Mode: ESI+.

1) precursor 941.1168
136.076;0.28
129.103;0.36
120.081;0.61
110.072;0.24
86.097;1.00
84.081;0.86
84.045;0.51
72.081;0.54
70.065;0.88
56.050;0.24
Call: By mass alone: 136.076 C8H10NO+, 129.103 C6H13N2O+, 120.081 C8H10N+, 86.097 C5H12N+, 84.081 C5H10N+, 84.045 C4H6NO+, 72.081 C4H10N+, 70.065 C4H8N+, 56.050 C3H6N+. Possible markers: 136.076 (tyrosine immonium), 120.081 (phenylalanine immonium), 86.097 (leucine or isoleucine immonium). tR 5.4 min.

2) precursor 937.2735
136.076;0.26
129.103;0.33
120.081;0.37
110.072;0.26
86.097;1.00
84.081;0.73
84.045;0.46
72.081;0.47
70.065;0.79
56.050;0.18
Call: By mass alone: 129.103 C6H13N2O+, 120.081 C8H10N+, 110.072 C5H8N3+, 86.097 C5H12N+, 84.081 C5H10N+, 84.045 C4H6NO+, 72.081 C4H10N+, 70.065 C4H8N+, 56.050 C3H6N+. Possible markers: 120.081 (phenylalanine immonium), 110.072 (histidine immonium), 86.097 (leucine or isoleucine immonium). tR 5.4 min.

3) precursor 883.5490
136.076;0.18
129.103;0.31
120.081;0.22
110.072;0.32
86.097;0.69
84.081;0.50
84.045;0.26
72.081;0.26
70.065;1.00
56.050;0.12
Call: By mass alone: 136.076 C8H10NO+, 129.103 C6H13N2O+, 120.081 C8H10N+, 86.097 C5H12N+, 84.081 C5H10N+, 84.045 C4H6NO+, 72.081 C4H10N+, 70.065 C4H8N+, 56.050 C3H6N+. Possible markers: 136.076 (tyrosine immonium), 120.081 (phenylalanine immonium), 86.097 (leucine or isoleucine immonium). tR 5.4 min.

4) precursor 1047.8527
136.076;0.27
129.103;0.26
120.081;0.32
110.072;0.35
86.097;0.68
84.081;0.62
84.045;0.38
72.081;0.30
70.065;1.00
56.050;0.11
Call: By mass alone: 136.076 C8H10NO+, 129.103 C6H13N2O+, 120.081 C8H10N+, 110.072 C5H8N3+, 86.097 C5H12N+, 84.081 C5H10N+, 84.045 C4H6NO+, 72.081 C4H10N+, 70.065 C4H8N+, 56.050 C3H6N+. Possible markers: 136.076 (tyrosine immonium), 120.081 (phenylalanine immonium), 110.072 (histidine immonium). tR 5.4 min.

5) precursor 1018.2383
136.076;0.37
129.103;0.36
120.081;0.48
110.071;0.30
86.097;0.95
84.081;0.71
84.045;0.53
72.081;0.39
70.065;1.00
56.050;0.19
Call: By mass alone: 136.076 C8H10NO+, 129.103 C6H13N2O+, 120.081 C8H10N+, 110.071 C5H8N3+, 86.097 C5H12N+, 84.081 C5H10N+, 84.045 C4H6NO+, 72.081 C4H10N+, 70.065 C4H8N+, 56.050 C3H6N+. Possible markers: 136.076 (tyrosine immonium), 120.081 (phenylalanine immonium), 110.071 (histidine immonium). tR 5.4 min.

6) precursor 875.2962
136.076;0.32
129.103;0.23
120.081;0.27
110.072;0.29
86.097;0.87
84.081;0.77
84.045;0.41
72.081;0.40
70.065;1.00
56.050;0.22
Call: By mass alone: 136.076 C8H10NO+, 129.103 C6H13N2O+, 120.081 C8H10N+, 110.072 C5H8N3+, 86.097 C5H12N+, 84.081 C5H10N+, 84.045 C4H6NO+, 72.081 C4H10N+, 70.065 C4H8N+, 56.050 C3H6N+. Possible markers: 136.076 (tyrosine immonium), 120.081 (phenylalanine immonium), 110.072 (histidine immonium). tR 5.4 min.

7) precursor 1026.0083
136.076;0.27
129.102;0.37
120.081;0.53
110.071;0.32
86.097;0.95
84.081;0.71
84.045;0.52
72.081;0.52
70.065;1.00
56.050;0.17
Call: By mass alone: 129.102 C6H13N2O+, 120.081 C8H10N+, 110.071 C5H8N3+, 86.097 C5H12N+, 84.081 C5H10N+, 84.045 C4H6NO+, 72.081 C4H10N+, 70.065 C4H8N+, 56.050 C3H6N+. Possible markers: 120.081 (phenylalanine immonium), 110.071 (histidine immonium), 86.097 (leucine or isoleucine immonium). tR 5.5 min.

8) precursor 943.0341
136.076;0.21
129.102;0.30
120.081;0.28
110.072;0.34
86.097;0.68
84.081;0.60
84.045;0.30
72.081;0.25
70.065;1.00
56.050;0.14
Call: By mass alone: 136.076 C8H10NO+, 129.102 C6H13N2O+, 120.081 C8H10N+, 110.072 C5H8N3+, 86.097 C5H12N+, 84.081 C5H10N+, 84.045 C4H6NO+, 72.081 C4H10N+, 70.065 C4H8N+, 56.050 C3H6N+. Possible markers: 136.076 (tyrosine immonium), 120.081 (phenylalanine immonium), 110.072 (histidine immonium). tR 5.4 min.

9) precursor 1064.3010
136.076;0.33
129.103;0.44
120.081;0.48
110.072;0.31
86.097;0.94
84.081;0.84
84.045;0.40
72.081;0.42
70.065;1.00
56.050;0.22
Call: By mass alone: 136.076 C8H10NO+, 129.103 C6H13N2O+, 120.081 C8H10N+, 86.097 C5H12N+, 84.081 C5H10N+, 84.045 C4H6NO+, 72.081 C4H10N+, 70.065 C4H8N+, 56.050 C3H6N+. Possible markers: 136.076 (tyrosine immonium), 120.081 (phenylalanine immonium), 86.097 (leucine or isoleucine immonium). tR 5.3 min.

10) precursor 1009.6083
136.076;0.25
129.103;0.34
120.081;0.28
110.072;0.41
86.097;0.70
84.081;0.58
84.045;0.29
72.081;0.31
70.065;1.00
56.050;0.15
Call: By mass alone: 136.076 C8H10NO+, 129.103 C6H13N2O+, 120.081 C8H10N+, 86.097 C5H12N+, 84.081 C5H10N+, 84.045 C4H6NO+, 72.081 C4H10N+, 70.065 C4H8N+, 56.050 C3H6N+. Possible markers: 136.076 (tyrosine immonium), 120.081 (phenylalanine immonium), 86.097 (leucine or isoleucine immonium). tR 5.3 min.

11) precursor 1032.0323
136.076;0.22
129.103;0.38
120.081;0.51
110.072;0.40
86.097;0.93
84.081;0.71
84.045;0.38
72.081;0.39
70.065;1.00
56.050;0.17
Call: By mass alone: 136.076 C8H10NO+, 129.103 C6H13N2O+, 120.081 C8H10N+, 86.097 C5H12N+, 84.081 C5H10N+, 84.045 C4H6NO+, 72.081 C4H10N+, 70.065 C4H8N+, 56.050 C3H6N+. Possible markers: 136.076 (tyrosine immonium), 120.081 (phenylalanine immonium), 86.097 (leucine or isoleucine immonium). tR 5.3 min.

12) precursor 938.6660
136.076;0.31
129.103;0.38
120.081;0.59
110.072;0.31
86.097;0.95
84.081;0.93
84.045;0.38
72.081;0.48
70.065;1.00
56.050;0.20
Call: By mass alone: 136.076 C8H10NO+, 129.103 C6H13N2O+, 120.081 C8H10N+, 86.097 C5H12N+, 84.081 C5H10N+, 84.045 C4H6NO+, 72.081 C4H10N+, 70.065 C4H8N+, 56.050 C3H6N+. Possible markers: 136.076 (tyrosine immonium), 120.081 (phenylalanine immonium), 86.097 (leucine or isoleucine immonium). tR 5.4 min.

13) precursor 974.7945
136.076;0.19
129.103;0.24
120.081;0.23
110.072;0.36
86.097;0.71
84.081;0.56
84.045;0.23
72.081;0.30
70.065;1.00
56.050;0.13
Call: By mass alone: 136.076 C8H10NO+, 129.103 C6H13N2O+, 120.081 C8H10N+, 86.097 C5H12N+, 84.081 C5H10N+, 84.045 C4H6NO+, 72.081 C4H10N+, 70.065 C4H8N+, 56.050 C3H6N+. Possible markers: 136.076 (tyrosine immonium), 120.081 (phenylalanine immonium), 86.097 (leucine or isoleucine immonium). tR 5.4 min.

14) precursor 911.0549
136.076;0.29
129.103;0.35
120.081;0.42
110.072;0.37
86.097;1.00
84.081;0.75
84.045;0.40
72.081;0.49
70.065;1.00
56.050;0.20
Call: By mass alone: 136.076 C8H10NO+, 129.103 C6H13N2O+, 120.081 C8H10N+, 86.097 C5H12N+, 84.081 C5H10N+, 84.045 C4H6NO+, 72.081 C4H10N+, 70.065 C4H8N+, 56.050 C3H6N+. Possible markers: 136.076 (tyrosine immonium), 120.081 (phenylalanine immonium), 86.097 (leucine or isoleucine immonium). tR 5.3 min.

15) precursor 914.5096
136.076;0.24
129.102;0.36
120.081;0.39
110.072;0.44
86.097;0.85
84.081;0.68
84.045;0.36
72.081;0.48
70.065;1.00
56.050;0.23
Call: By mass alone: 136.076 C8H10NO+, 120.081 C8H10N+, 86.097 C5H12N+, 84.081 C5H10N+, 84.045 C4H6NO+, 72.081 C4H10N+, 70.065 C4H8N+, 56.050 C3H6N+. Possible markers: 136.076 (tyrosine immonium), 120.081 (phenylalanine immonium), 86.097 (leucine or isoleucine immonium). tR 5.4 min.

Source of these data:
Acquired on: Q Exactive
This injection: run type: blank
Dataset: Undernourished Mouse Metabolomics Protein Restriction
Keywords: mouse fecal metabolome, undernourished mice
